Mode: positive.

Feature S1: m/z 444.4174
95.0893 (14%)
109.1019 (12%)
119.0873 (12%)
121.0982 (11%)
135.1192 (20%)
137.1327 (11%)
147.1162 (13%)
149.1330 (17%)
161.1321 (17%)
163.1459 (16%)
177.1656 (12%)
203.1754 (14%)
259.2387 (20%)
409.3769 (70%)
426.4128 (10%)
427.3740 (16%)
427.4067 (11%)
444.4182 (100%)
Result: The ion is C30H54NO+. A better scan would help confirm this. RT 6.1 min.

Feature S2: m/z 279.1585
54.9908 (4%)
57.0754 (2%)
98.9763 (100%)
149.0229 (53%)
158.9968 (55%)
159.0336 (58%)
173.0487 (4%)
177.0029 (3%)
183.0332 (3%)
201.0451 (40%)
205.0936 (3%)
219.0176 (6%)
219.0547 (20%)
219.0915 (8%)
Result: Reads as calcium adduct ion (CaC10H27N2O4+). RT 5.5 min.

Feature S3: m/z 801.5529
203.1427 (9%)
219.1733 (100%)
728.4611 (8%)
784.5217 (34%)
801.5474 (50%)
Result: [M+NH4]+ of C48H69N3O6; best candidate, uncertain: Irganox 3114, CC(C)(C)c1cc(Cn2c(=O)n(Cc3cc(C(C)(C)C)c(O)c(C(C)(C)C)c3)c(=O)n(Cc3cc(C(C)(C)C)c(O)c(C(C)(C)C)c3)c2=O)cc(C(C)(C)C)c1O. Likely class: Benzene and substituted derivatives. RT 5.6 min.
Ranked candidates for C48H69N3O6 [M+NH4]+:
  Irganox 3114, CC(C)(C)c1cc(Cn2c(=O)n(Cc3cc(C(C)(C)C)c(O)c(C(C)(C)C)c3)c(=O)n(Cc3cc(C(C)(C)C)c(O)c(C(C)(C)C)c3)c2=O)cc(C(C)(C)C)c1O 66%
  something else 34%
Annotated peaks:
  m/z 203.1427 C14H19O+
  m/z 728.4611 C44H62N3O6+ loss of C4H11N
  m/z 784.5217 C48H70N3O6+ loss of NH3
  m/z 801.5474 precursor

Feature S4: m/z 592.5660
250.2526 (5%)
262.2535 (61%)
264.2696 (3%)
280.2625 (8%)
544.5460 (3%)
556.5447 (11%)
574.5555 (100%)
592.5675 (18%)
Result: Tentatively the lipid Cer 38:2;O2 (C38H73NO3, [M+H]+). RT 7.5 min.
Annotated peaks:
  m/z 250.2526 C17H32N+
  m/z 262.2535 C18H32N+
  m/z 280.2625 C18H34NO+
  m/z 556.5447 C38H70NO+ loss of 2 H2O
  m/z 574.5555 C38H72NO2+ loss of H2O
  m/z 592.5675 precursor

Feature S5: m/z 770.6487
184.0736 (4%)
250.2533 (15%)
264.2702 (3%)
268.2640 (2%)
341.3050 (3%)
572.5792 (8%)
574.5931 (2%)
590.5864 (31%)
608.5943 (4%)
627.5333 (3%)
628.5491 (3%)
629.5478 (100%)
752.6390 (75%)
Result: The ion is C45H88NO8+. RT 7.7 min.
Annotated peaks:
  m/z 250.2533 C17H32N+
  m/z 572.5792 C39H74NO+ loss of C6H14O7
  m/z 590.5864 C39H76NO2+ loss of C6H12O6
  m/z 608.5943 C39H78NO3+ loss of C6H10O5
  m/z 752.6390 C45H86NO7+ loss of H2O

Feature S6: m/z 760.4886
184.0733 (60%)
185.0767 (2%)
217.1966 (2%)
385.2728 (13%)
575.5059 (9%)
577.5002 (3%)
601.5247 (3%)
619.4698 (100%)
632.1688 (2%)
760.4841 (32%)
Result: Best ion formula, uncertain: C43H71NO8P+. RT 5.6 min.

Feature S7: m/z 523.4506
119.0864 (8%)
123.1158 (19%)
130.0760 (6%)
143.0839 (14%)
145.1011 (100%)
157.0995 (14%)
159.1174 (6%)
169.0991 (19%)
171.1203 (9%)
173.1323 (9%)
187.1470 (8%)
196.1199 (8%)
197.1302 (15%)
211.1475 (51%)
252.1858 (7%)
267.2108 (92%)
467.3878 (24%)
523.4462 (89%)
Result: Neutral losses: C4H8 to 467.3878. Small ions: 173.1323 C13H17+, 159.1174 C12H15+, 145.1011 C11H13+, 119.0864 C9H11+. RT 7.2 min.

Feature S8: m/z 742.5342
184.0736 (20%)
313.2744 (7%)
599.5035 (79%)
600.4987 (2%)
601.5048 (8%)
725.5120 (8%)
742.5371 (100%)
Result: Best ion formula, uncertain: C41H77NO8P+. Likely class: Glycerophospholipids. RT 5.8 min.
Annotated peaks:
  m/z 184.0736 C5H15NO4P+
  m/z 313.2744 C19H37O3+
  m/z 599.5035 C39H67O4+ loss of C2H10NO4P
  m/z 725.5120 C41H74O8P+ loss of NH3
  m/z 742.5371 precursor

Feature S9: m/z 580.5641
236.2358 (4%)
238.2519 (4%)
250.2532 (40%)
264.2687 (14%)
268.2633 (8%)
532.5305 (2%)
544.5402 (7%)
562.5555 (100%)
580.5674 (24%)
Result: Tentatively the lipid Cer 37:1;O2 (C37H73NO3, [M+H]+). RT 7.7 min.
Annotated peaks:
  m/z 250.2532 C17H32N+
  m/z 264.2687 C18H34N+
  m/z 268.2633 C17H34NO+
  m/z 562.5555 C37H72NO2+ loss of H2O
  m/z 580.5674 precursor

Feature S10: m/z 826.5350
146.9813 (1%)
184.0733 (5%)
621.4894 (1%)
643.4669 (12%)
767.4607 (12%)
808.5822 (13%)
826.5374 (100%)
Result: The ion is C46H78NNaO8P+. Likely class: Glycerophospholipids. RT 5.6 min.
Annotated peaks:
  m/z 146.9813 C2H5NaO4P+
  m/z 767.4607 C43H69NaO8P+ loss of C3H9N
  m/z 826.5374 precursor

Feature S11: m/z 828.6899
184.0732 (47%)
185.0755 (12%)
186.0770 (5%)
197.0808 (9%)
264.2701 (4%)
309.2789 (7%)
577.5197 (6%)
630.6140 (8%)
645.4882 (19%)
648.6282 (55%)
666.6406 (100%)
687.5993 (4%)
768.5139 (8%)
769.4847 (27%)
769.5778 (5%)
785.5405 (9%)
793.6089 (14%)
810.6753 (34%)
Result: Neutral losses: C6H10O5 to 666.6406, C6H12O6 to 648.6282. RT 7.7 min.

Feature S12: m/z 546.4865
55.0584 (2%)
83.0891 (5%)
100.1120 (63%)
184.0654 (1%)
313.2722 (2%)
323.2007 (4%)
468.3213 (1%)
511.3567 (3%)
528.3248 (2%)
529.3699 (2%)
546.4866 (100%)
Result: Small ions: 100.1120 C6H14N+. Formula candidates: C35H64NO3+ (40% of fragment height). RT 5.4 min.

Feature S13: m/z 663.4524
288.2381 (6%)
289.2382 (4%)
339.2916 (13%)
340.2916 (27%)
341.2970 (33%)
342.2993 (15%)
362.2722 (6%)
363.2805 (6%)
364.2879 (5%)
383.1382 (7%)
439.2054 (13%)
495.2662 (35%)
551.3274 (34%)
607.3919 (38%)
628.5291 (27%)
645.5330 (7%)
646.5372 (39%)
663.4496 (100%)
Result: C42H64O4P+; most likely C42H63O4P as [M+H]+. No structure assigned. Likely class: Organic phosphoric acids and derivatives. RT 7.6 min.
Ranked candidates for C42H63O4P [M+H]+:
  Tris(2,4-di-tert-butylphenyl)phosphate, CC(C)(C)c1ccc(OP(=O)(Oc2ccc(C(C)(C)C)cc2C(C)(C)C)Oc2ccc(C(C)(C)C)cc2C(C)(C)C)c(C(C)(C)C)c1 47%
  something else 53%
Annotated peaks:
  m/z 439.2054 C26H32O4P+
  m/z 495.2662 C30H40O4P+ loss of C12H24
  m/z 551.3274 C34H48O4P+ loss of C8H16
  m/z 607.3919 C38H56O4P+ loss of C4H8
  m/z 663.4496 precursor

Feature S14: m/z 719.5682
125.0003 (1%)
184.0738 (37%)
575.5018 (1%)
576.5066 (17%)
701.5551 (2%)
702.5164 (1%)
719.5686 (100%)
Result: Best ion formula, uncertain: C39H80N2O7P+. RT 5.7 min.
Annotated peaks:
  m/z 184.0738 C5H15NO4P+
  m/z 701.5551 C39H78N2O6P+ loss of H2O
  m/z 719.5686 precursor

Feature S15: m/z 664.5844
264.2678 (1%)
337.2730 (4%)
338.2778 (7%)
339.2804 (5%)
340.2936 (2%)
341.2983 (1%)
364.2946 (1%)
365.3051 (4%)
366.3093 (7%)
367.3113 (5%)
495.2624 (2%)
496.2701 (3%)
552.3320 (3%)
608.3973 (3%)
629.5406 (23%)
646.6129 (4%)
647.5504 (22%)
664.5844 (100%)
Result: The ion is C41H78NO5+. RT 7.7 min.

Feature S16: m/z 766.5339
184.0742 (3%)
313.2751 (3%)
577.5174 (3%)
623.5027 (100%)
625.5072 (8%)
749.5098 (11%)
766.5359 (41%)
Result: Best ion formula, uncertain: C43H77NO8P+. RT 5.7 min.
Annotated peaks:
  m/z 749.5098 C43H74O8P+ loss of NH3
  m/z 766.5359 precursor

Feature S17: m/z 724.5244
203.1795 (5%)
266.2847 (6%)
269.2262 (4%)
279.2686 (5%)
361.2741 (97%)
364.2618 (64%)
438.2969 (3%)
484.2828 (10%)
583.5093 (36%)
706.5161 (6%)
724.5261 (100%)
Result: Tentatively the lipid PE O-36:5 (C41H74NO7P, [M+H]+). RT 6.7 min.
Annotated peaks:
  m/z 203.1795 C15H23+
  m/z 266.2847 C18H36N+
  m/z 269.2262 C20H29+
  m/z 279.2686 C19H35O+
  m/z 361.2741 C23H37O3+
  m/z 484.2828 C25H43NO6P+
  m/z 583.5093 C39H67O3+ loss of C2H8NO4P
  m/z 706.5161 C41H73NO6P+ loss of H2O
  m/z 724.5261 precursor

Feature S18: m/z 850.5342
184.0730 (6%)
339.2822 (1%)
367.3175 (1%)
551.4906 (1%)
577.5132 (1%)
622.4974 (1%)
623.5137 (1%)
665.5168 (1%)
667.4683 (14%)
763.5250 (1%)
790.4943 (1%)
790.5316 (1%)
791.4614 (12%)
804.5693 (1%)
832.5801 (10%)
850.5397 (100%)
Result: C48H78NNaO8P+; most likely C48H78NO8P as [M+Na]+. No structure assigned. Likely class: Glycerophospholipids. RT 5.6 min.
Annotated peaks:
  m/z 367.3175 C21H44NaO3+
  m/z 791.4614 C45H69NaO8P+ loss of C3H9N
  m/z 850.5397 precursor

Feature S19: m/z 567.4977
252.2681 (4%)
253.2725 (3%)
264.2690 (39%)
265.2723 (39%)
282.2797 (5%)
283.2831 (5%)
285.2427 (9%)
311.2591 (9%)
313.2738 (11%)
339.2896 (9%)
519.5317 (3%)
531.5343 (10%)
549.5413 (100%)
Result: The ion is C35H67O5+. Some main peaks are unassigned, so the spectrum may be mixed. RT 7.4 min.

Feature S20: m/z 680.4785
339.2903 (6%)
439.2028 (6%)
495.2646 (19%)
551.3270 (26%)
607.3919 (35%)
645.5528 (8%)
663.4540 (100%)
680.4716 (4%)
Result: [M+NH4]+ of C42H63O4P; best candidate, uncertain: Tris(2,4-di-tert-butylphenyl)phosphate, CC(C)(C)c1ccc(OP(=O)(Oc2ccc(C(C)(C)C)cc2C(C)(C)C)Oc2ccc(C(C)(C)C)cc2C(C)(C)C)c(C(C)(C)C)c1. Likely class: Organic phosphoric acids and derivatives. RT 7.6 min.
Ranked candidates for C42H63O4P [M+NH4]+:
  Tris(2,4-di-tert-butylphenyl)phosphate, CC(C)(C)c1ccc(OP(=O)(Oc2ccc(C(C)(C)C)cc2C(C)(C)C)Oc2ccc(C(C)(C)C)cc2C(C)(C)C)c(C(C)(C)C)c1 62%
  tris(3,5-ditert-butylphenyl) phosphate, CC(C)(C)c1cc(OP(=O)(Oc2cc(C(C)(C)C)cc(C(C)(C)C)c2)Oc2cc(C(C)(C)C)cc(C(C)(C)C)c2)cc(C(C)(C)C)c1 4%
  something else 34%
Annotated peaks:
  m/z 439.2028 C26H32O4P+
  m/z 495.2646 C30H40O4P+ loss of C12H27N
  m/z 551.3270 C34H48O4P+ loss of C8H19N
  m/z 607.3919 C38H56O4P+ loss of C4H11N
  m/z 663.4540 C42H64O4P+ loss of NH3

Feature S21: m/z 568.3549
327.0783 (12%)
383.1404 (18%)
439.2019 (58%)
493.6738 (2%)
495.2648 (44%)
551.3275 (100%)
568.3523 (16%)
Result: C34H51NO4P+; most likely C34H47O4P as [M+NH4]+. No structure assigned. RT 5.6 min.
Ranked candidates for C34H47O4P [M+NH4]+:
  bis(2,4-ditert-butylphenyl) phenyl phosphate, CC(C)(C)c1ccc(OP(=O)(Oc2ccccc2)Oc2ccc(C(C)(C)C)cc2C(C)(C)C)c(C(C)(C)C)c1 22%
  CC(C)(C)c1ccc(OP(=O)(Oc2ccc(C(C)(C)C)cc2)Oc2ccc(C(C)(C)C)cc2C(C)(C)C)cc1 (in silico) 12%
  something else 66%
Annotated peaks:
  m/z 327.0783 C18H16O4P+
  m/z 383.1404 C22H24O4P+ loss of C12H27N
  m/z 439.2019 C26H32O4P+ loss of C8H19N
  m/z 495.2648 C30H40O4P+ loss of C4H11N
  m/z 551.3275 C34H48O4P+ loss of NH3
  m/z 568.3523 precursor

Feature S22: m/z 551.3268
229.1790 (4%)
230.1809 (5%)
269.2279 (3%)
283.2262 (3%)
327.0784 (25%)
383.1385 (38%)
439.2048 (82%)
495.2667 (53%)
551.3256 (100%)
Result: [M+H]+ of C34H47O4P; best candidate, uncertain: bis(2,4-ditert-butylphenyl) phenyl phosphate, CC(C)(C)c1ccc(OP(=O)(Oc2ccccc2)Oc2ccc(C(C)(C)C)cc2C(C)(C)C)c(C(C)(C)C)c1. Likely class: Organic phosphoric acids and derivatives. RT 5.6 min.
Ranked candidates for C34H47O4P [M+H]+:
  bis(2,4-ditert-butylphenyl) phenyl phosphate, CC(C)(C)c1ccc(OP(=O)(Oc2ccccc2)Oc2ccc(C(C)(C)C)cc2C(C)(C)C)c(C(C)(C)C)c1 55%
  something else 45%
Annotated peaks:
  m/z 327.0784 C18H16O4P+
  m/z 383.1385 C22H24O4P+ loss of C12H24
  m/z 439.2048 C26H32O4P+ loss of C8H16
  m/z 495.2667 C30H40O4P+ loss of C4H8
  m/z 551.3256 precursor

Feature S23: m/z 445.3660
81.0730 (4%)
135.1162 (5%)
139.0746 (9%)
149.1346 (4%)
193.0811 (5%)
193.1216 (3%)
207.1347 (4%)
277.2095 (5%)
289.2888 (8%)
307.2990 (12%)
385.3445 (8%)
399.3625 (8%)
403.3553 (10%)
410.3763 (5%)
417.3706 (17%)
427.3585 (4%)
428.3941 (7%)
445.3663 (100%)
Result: Best ion formula, uncertain: C29H49O3+. RT 6.6 min.
Ranked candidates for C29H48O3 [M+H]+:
  CC12CCC(C(=O)CO)C1C1CCC3C4(C)CCC(O)C(C)(C)C4CCC3(C)C1(C)CC2 5%
  COC(=O)C1CCC2(C)CCC3(C)C(CCC4C5(C)CCC(O)C(C)(C)C5CCC43C)C12 4%
  COCC12CCCC1C1CCC3C(C)(CCC4C(C)(C)C(OC(C)=O)CCC43C)C1CC2 3%
  something else 88%
Annotated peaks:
  m/z 135.1162 C10H15+
  m/z 139.0746 C8H11O2+
  m/z 193.1216 C12H17O2+
  m/z 289.2888 C21H37+ loss of C8H12O3
  m/z 307.2990 C21H39O+ loss of C8H10O2
  m/z 385.3445 C27H45O+ loss of C2H4O2
  m/z 399.3625 C28H47O+ loss of CH2O2
  m/z 403.3553 C27H47O2+ loss of C2H2O
  m/z 417.3706 C28H49O2+ loss of CO
  m/z 427.3585 C29H47O2+ loss of H2O
  m/z 445.3663 precursor

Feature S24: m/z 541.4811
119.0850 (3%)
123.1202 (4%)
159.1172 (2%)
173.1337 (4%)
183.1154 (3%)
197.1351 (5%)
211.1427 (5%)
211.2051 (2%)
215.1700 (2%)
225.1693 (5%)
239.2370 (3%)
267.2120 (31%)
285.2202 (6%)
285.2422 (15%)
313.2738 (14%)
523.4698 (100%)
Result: C33H65O5+; most likely C33H64O5 as [M+H]+. No structure assigned. Likely class: Glycerolipids. RT 7.3 min.
Annotated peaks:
  m/z 173.1337 C13H17+
  m/z 267.2120 C20H27+
  m/z 285.2202 C20H29O+
  m/z 285.2422 C17H33O3+
  m/z 313.2738 C19H37O3+
  m/z 523.4698 C33H63O4+ loss of H2O

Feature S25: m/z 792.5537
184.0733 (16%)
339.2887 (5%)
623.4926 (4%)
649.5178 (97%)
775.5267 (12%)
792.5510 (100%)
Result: Best ion formula, uncertain: C45H79NO8P+. A better scan would help confirm this. RT 5.8 min.
Annotated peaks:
  m/z 184.0733 C5H15NO4P+
  m/z 339.2887 C21H39O3+
  m/z 775.5267 C45H76O8P+ loss of NH3
  m/z 792.5510 precursor

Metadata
Source: Mus musculus
Run details: method: positive mode; genotype: control (shLacz adenovirus); treatment: 5% ethanol diet, 10 days; material: liver tissue (pooled)
Study: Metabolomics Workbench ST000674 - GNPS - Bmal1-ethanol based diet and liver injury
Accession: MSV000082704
